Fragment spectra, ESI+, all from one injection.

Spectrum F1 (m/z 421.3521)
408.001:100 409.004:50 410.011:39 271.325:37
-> Ion formula C23H49O6+; adduct and structure open. This scan alone may not settle the call. Observed at 623 s.

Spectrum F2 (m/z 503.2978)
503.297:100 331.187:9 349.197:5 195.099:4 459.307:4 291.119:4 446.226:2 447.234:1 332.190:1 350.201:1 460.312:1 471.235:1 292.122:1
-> Likely formula C27H44O7 ([M+Na]+, ion C27H44NaO7+). Observed at 581 s.
Annotated peaks: m/z 195.099 C9H16NaO3+ | m/z 291.119 C14H20NaO5+ | m/z 331.187 C18H28NaO4+ | m/z 349.197 C18H30NaO5+ | m/z 446.226 C23H35NaO7+• | m/z 447.234 C23H36NaO7+ | m/z 459.307 C26H44NaO5+ | m/z 503.297 precursor

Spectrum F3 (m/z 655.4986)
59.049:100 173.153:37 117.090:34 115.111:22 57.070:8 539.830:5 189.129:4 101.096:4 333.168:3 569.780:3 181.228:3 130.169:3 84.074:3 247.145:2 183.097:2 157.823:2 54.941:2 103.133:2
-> Likely formula C34H70O11 ([M+H]+, ion C34H71O11+). Observed at 615 s.
Annotated peaks: m/z 57.070 C4H9+ | m/z 59.049 C3H7O+ | m/z 115.111 C7H15O+ | m/z 117.090 C6H13O2+ | m/z 173.153 C10H21O2+
Structure candidates for C34H70O11 [M+H]+, most likely first: CCCCOC(C)COC(C)COC(C)COC(C)COC(C)COC(C)COC(C)COC(C)COC(C)COC(C)CO (0.26) | CCCCOCC(C)OCC(C)OCC(C)OCC(C)OCC(C)OCC(C)OCC(C)OCC(C)OCC(C)OCC(C)O (in silico) (0.08) | something else (0.66)

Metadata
Source given for the study: environmental samples
Instrument: LTQ Orbitrap Elite
Study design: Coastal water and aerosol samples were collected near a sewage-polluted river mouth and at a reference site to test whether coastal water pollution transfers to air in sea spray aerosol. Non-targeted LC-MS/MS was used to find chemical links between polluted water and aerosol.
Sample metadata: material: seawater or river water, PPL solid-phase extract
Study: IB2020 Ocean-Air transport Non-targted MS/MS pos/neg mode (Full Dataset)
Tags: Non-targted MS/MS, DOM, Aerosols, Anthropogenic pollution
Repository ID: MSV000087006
